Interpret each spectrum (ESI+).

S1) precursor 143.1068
* (73.065, 2986) "C4H9O+ (C4H6O lost)"
* (97.065, 2981) "C6H9O+ (C2H6O lost)"
* (115.054, 9999)
* (115.076, 4677) "C6H11O2+ (C2H4 lost)"
* (128.062, 752)
* (143.107, 1473) "C8H15O2+ (precursor)"
Which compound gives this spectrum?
Ion formula C8H15O2+; adduct and structure open. Retention time: 9.6 min.
Structure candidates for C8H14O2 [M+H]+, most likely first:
ethyl 3-hexenoate, CCC=CCC(=O)OCC (0.27)
other (0.73)

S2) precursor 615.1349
* (83.049, 484) "C5H7O+"
* (111.044, 503) "C6H7O2+"
* (129.055, 766) "C6H9O3+"
* (287.055, 607) "C15H11O6+"
* (299.055, 1843) "C16H11O6+"
* (300.062, 508)
* (311.055, 831) "C17H11O6+"
* (325.034, 401) "C17H9O7+"
* (327.050, 1682) "C17H11O7+"
* (329.066, 2019) "C17H13O7+"
* (339.050, 704) "C18H11O7+"
* (353.029, 991)
* (353.068, 407) "C19H13O7+"
* (371.040, 436) "C18H11O9+"
* (381.061, 909) "C20H13O8+"
* (427.067, 9999) "C21H15O10+"
Which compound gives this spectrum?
Best ion formula, uncertain: C29H27O15+. Retention time: 9.7 min.

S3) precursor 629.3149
* (79.055, 224) "C6H7+"
* (81.070, 881) "C6H9+"
* (83.086, 235) "C6H11+"
* (91.055, 193) "C7H7+"
* (93.070, 277) "C7H9+"
* (95.086, 258) "C7H11+"
* (107.086, 220) "C8H11+"
* (109.101, 210) "C8H13+"
* (119.085, 225) "C9H11+"
* (121.101, 225) "C9H13+"
* (127.112, 186) "C8H15O+"
* (133.101, 202) "C10H13+"
* (177.055, 276) "C10H9O3+"
* (184.133, 203)
* (245.064, 856) "C8H14NaO7+"
* (246.170, 184)
* (289.053, 2264) "C9H14NaO9+"
* (319.227, 292) "C20H31O3+"
* (329.066, 304) "C17H13O7+"
* (331.081, 481) "C17H15O7+"
* (363.251, 2329) "C20H36NaO4+"
* (381.262, 1662) "C20H38NaO5+"
* (543.314, 615) "C26H48NaO10+ (C3H2O3 lost)"
* (585.325, 2444) "C28H50NaO11+ (CO2 lost)"
* (610.432, 230)
* (611.304, 232) "C29H48NaO12+ (H2O lost)"
* (611.440, 236)
* (629.315, 9999) "C29H50NaO13+ (precursor)"
What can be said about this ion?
Best ion formula, uncertain: C29H50NaO13+. A better scan would help confirm this. Retention time: 9.7 min.

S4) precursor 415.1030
* (81.070, 668) "C6H9+"
* (95.049, 400) "C6H7O+"
* (107.049, 456) "C7H7O+"
* (161.024, 525) "C9H5O3+"
* (179.034, 419) "C9H7O4+"
* (189.018, 413)
* (207.029, 2529) "C10H7O5+"
* (287.055, 1301) "C15H11O6+"
* (299.055, 7558) "C16H11O6+"
* (309.075, 789) "C18H13O5+"
* (313.070, 4040) "C17H13O6+"
* (319.061, 424) "C19H11O5+ (C2H8O4 lost)"
* (323.055, 9999) "C18H11O6+ (C3H8O3 lost)"
* (323.089, 474)
* (327.086, 1518) "C18H15O6+ (C3H4O3 lost)"
* (337.071, 9711) "C19H13O6+ (C2H6O3 lost)"
* (341.066, 2335) "C18H13O7+ (C3H6O2 lost)"
* (351.087, 2663) "C20H15O6+ (CH2O2 + H2O lost)"
* (353.066, 573) "C19H13O7+ (C2H6O2 lost)"
* (355.082, 4873) "C19H15O7+ (C2H4O2 lost)"
* (379.082, 3117) "C21H15O7+ (2 H2O lost)"
* (397.092, 7211) "C21H17O8+ (H2O lost)"
* (415.102, 3098) "C21H19O9+ (precursor)"
Annotation?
C21H19O9+; most likely C21H18O9 as [M+H]+. No structure assigned. Retention time: 9.7 min.

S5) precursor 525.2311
* (81.070, 226) "C6H9+"
* (85.029, 166) "C4H5O2+"
* (91.054, 116) "C7H7+"
* (93.070, 140) "C7H9+"
* (95.086, 134) "C7H11+"
* (105.070, 132) "C8H9+"
* (107.086, 252) "C8H11+"
* (109.028, 149) "C6H5O2+"
* (119.086, 123) "C9H11+"
* (121.065, 113) "C8H9O+"
* (127.039, 149) "C6H7O3+"
* (135.117, 122) "C10H15+"
* (145.101, 143) "C11H13+"
* (203.052, 123) "C6H12NaO6+"
* (243.047, 260) "C8H12NaO7+"
* (245.064, 372) "C8H14NaO7+"
* (259.167, 674) "C15H24NaO2+"
* (261.183, 1579) "C15H26NaO2+"
* (277.177, 2335) "C15H26NaO3+"
* (287.037, 1443) "C9H12NaO9+"
* (289.053, 2190) "C9H14NaO9+"
* (333.203, 143) "C18H30NaO4+"
* (439.232, 460)
* (481.242, 2296) "C23H38NaO9+ (CO2 lost)"
* (507.129, 124)
* (507.221, 355) "C24H36NaO10+ (H2O lost)"
* (525.231, 9999) "C24H38NaO11+ (precursor)"
Best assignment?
C24H38NaO11+; most likely C24H38O11 as [M+Na]+. No structure assigned. Retention time: 9.8 min.

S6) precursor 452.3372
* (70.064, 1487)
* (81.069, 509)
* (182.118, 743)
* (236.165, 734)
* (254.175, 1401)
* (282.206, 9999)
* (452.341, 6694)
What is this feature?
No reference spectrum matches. Tentative formulas, best first: C26H46NO5+, score 0.68. Under C26H46NO5+: peaks explained: 282.206 C16H28NO3+, 254.175 C14H24NO3+, 236.165 C14H22NO2+, 182.118 C10H16NO2+, 70.064 C4H8N+. Retention time: 9.9 min.

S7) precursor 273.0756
* (79.054, 655) "C6H7+"
* (81.070, 1045)
* (91.054, 1428) "C7H7+"
* (93.070, 944) "C7H9+"
* (95.086, 775)
* (105.070, 1484) "C8H9+"
* (107.086, 903)
* (109.101, 586)
* (117.070, 994) "C9H9+"
* (119.049, 1235) "C8H7O+"
* (119.086, 1288)
* (129.070, 692) "C10H9+"
* (131.086, 1655)
* (133.101, 964)
* (143.086, 900) "C11H11+"
* (145.101, 2116)
* (147.044, 5292) "C9H7O2+"
* (147.081, 711)
* (153.018, 9999) "C7H5O4+"
* (157.101, 1154) "C12H13+"
* (159.117, 973)
* (161.096, 742)
* (169.101, 589)
* (171.117, 967)
* (197.133, 743)
* (213.164, 678)
* (255.175, 1661)
* (273.076, 9672) "C15H13O5+ (precursor)"
Best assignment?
[M+H]+ of C15H12O5; probably naringenin, O=C1CC(c2ccc(O)cc2)Oc2cc(O)cc(O)c21 or a near isomer. Retention time: 9.9 min.
Structure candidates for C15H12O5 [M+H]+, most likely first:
naringenin, O=C1CC(c2ccc(O)cc2)Oc2cc(O)cc(O)c21 (0.44)
Naringenin chalcone, O=C(C=Cc1ccc(O)cc1)c1c(O)cc(O)cc1O (0.29)
other (0.27)

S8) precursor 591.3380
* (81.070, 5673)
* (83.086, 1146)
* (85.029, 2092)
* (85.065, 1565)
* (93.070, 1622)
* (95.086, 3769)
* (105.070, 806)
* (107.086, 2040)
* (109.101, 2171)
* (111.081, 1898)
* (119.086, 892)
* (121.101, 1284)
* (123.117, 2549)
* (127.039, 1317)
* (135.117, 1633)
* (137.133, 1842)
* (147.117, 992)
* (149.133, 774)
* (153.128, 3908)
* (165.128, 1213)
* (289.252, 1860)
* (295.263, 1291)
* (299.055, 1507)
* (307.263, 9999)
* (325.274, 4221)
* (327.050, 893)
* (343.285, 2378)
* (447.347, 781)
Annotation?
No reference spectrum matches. Tentative formulas, best first: C29H51O12+, score 0.72. The first would be C29H50O12 as [M+H]+. Under C29H51O12+: fragments: 343.285 C20H39O4+, 325.274 C20H37O3+, 307.263 C20H35O2+, 299.055 C16H11O6+, 295.263 C19H35O2+, 289.252 C20H33O+, 165.128 C11H17O+, 153.128 C10H17O+, 149.133 C11H17+, 147.117 C11H15+, 137.133 C10H17+, 135.117 C10H15+, 127.039 C6H7O3+, 123.117 C9H15+, 121.101 C9H13+, 119.086 C9H11+, 111.081 C7H11O+, 109.101 C8H13+, 107.086 C8H11+, 105.070 C8H9+, 95.086 C7H11+, 93.070 C7H9+, 85.065 C5H9O+, 85.029 C4H5O2+, 83.086 C6H11+, 81.070 C6H9+. Retention time: 9.9 min.

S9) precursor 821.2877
* (71.050, 1295) "C4H7O+"
* (85.029, 1693) "C4H5O2+"
* (145.101, 707) "C11H13+"
* (163.112, 638) "C11H15O+"
* (191.107, 646) "C12H15O2+"
* (283.060, 621) "C16H11O5+"
* (287.055, 2003) "C15H11O6+"
* (299.055, 9794) "C16H11O6+"
* (311.055, 2132) "C17H11O6+"
* (313.070, 1747) "C17H13O6+"
* (323.055, 1454) "C18H11O6+"
* (325.071, 1861) "C18H13O6+"
* (327.051, 632) "C17H11O7+"
* (329.066, 9706) "C17H13O7+"
* (339.050, 1146) "C18H11O7+"
* (339.087, 1510) "C19H15O6+"
* (341.066, 2026) "C18H13O7+"
* (349.072, 642) "C20H13O6+"
* (353.066, 1039) "C19H13O7+"
* (359.077, 771) "C18H15O8+"
* (367.082, 2296) "C20H15O7+"
* (369.061, 652) "C19H13O8+"
* (395.077, 5610) "C21H15O8+"
* (413.088, 9999) "C21H17O9+"
* (431.098, 4863) "C21H19O10+"
* (639.208, 1003) "C33H35O13+"
* (657.219, 870) "C33H37O14+"
* (675.230, 3357) "C33H39O15+"
What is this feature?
Best ion formula, uncertain: C39H49O19+. Retention time: 9.9 min.

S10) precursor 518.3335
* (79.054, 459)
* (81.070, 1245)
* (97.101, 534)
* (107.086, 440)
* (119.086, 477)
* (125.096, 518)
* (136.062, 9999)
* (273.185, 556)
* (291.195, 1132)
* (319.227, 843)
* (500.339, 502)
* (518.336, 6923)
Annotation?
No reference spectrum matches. Tentative formulas, best first: C27H44N5O5+, score 0.08. Small ions: 136.062 C5H6N5+, 125.096 C8H13O+, 97.101 C7H13+, 81.070 C6H9+. Retention time: 10.0 min.

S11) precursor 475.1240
* (81.070, 483) "C6H9+"
* (91.054, 9311) "C7H7+"
* (105.070, 429) "C8H9+"
* (136.062, 9999)
* (137.067, 655)
* (191.034, 699) "C10H7O4+"
* (233.045, 937) "C12H9O5+"
* (257.081, 749) "C15H13O4+"
* (293.081, 1883) "C18H13O4+"
* (311.092, 1166) "C18H15O5+"
* (323.093, 471) "C19H15O5+"
* (335.092, 2462) "C20H15O5+"
* (353.103, 854) "C20H17O6+"
* (358.225, 1040)
Which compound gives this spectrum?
Best ion formula, uncertain: C23H23O11+. Retention time: 10.1 min.

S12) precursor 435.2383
* (79.055, 1966) "C6H7+"
* (81.034, 4582) "C5H5O+"
* (81.070, 2363) "C6H9+"
* (91.054, 1733) "C7H7+"
* (93.070, 1647) "C7H9+"
* (95.049, 1308) "C6H7O+"
* (95.086, 1318) "C7H11+"
* (97.029, 1316) "C5H5O2+"
* (97.101, 1256) "C7H13+"
* (99.044, 763) "C5H7O2+"
* (105.070, 1764) "C8H9+"
* (107.049, 804) "C7H7O+"
* (107.086, 1405) "C8H11+"
* (109.029, 2170) "C6H5O2+"
* (109.065, 929) "C7H9O+"
* (109.101, 1168) "C8H13+"
* (119.086, 1711) "C9H11+"
* (121.101, 816) "C9H13+"
* (125.096, 1125) "C8H13O+"
* (127.039, 3276) "C6H7O3+"
* (131.086, 1420) "C10H11+"
* (135.081, 861) "C9H11O+"
* (145.101, 1113) "C11H13+"
* (147.081, 967) "C10H11O+"
* (223.133, 1438) "C13H19O3+"
* (273.185, 2827) "C18H25O2+"
* (291.195, 9999) "C18H27O3+"
* (435.239, 6313) "C24H35O7+ (precursor)"
Best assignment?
Best ion formula, uncertain: C24H35O7+. Retention time: 10.2 min.

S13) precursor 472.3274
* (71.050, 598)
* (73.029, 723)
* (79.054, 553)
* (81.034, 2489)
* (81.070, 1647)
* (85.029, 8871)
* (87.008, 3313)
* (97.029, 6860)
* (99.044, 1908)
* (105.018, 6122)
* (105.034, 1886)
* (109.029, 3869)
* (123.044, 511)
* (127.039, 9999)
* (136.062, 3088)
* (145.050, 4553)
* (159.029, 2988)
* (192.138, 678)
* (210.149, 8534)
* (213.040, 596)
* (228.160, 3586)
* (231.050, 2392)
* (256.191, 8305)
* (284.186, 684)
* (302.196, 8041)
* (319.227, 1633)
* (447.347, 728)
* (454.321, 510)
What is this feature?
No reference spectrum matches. Formula: undetermined. Small ions: 136.062 C5H6N5+, 127.039 C6H7O3+, 123.044 C7H7O2+, 109.029 C6H5O2+, 105.018 C3H5O4+, 99.044 C5H7O2+, 97.029 C5H5O2+, 87.008 C3H3O3+, 85.029 C4H5O2+, 81.070 C6H9+, 81.034 C5H5O+, 79.054 C6H7+, 73.029 C3H5O2+, 71.050 C4H7O+. Retention time: 10.2 min.

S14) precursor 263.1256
* (79.055, 586) "C6H7+"
* (81.070, 545) "C6H9+"
* (83.086, 211) "C6H11+"
* (91.054, 404) "C7H7+"
* (93.070, 1152) "C7H9+"
* (95.049, 198) "C6H7O+"
* (95.086, 489) "C7H11+"
* (105.070, 531) "C8H9+"
* (107.049, 339) "C7H7O+"
* (107.086, 826) "C8H11+"
* (109.065, 199) "C7H9O+"
* (109.101, 405) "C8H13+"
* (119.086, 503) "C9H11+"
* (121.101, 698) "C9H13+"
* (133.101, 663) "C10H13+"
* (135.117, 186) "C10H15+"
* (143.086, 392) "C11H11+"
* (145.101, 182) "C11H13+"
* (147.044, 165)
* (147.117, 156) "C11H15+"
* (161.096, 151) "C11H13O+"
* (171.117, 370) "C13H15+ (H5NaO4 lost)"
* (199.064, 1243)
* (217.037, 149)
* (217.075, 1350)
* (218.058, 490)
* (233.081, 461)
* (263.126, 9999) "C13H20NaO4+ (precursor)"
Identity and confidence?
Ion formula C13H20NaO4+; adduct and structure open. This ion alone may not settle the call. Retention time: 10.3 min.

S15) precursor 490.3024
* (81.070, 887) "C6H9+"
* (119.086, 420) "C9H11+"
* (136.062, 9999) "C5H6N5+"
* (273.185, 468) "C18H25O2+"
* (291.195, 617) "C18H27O3+"
* (319.227, 1113) "C20H31O3+"
* (490.304, 1228) "C25H40N5O5+ (precursor)"
What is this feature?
C25H40N5O5+; most likely C25H39N5O5 as [M+H]+. No structure assigned. Retention time: 10.4 min.

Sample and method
Organism listed for the study: Solanum lycopersicum
Mass spectrometer: Q Exactive
Sample: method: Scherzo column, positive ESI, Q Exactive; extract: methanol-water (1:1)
Dataset: Tomato Endophyte Positive Mode
Repository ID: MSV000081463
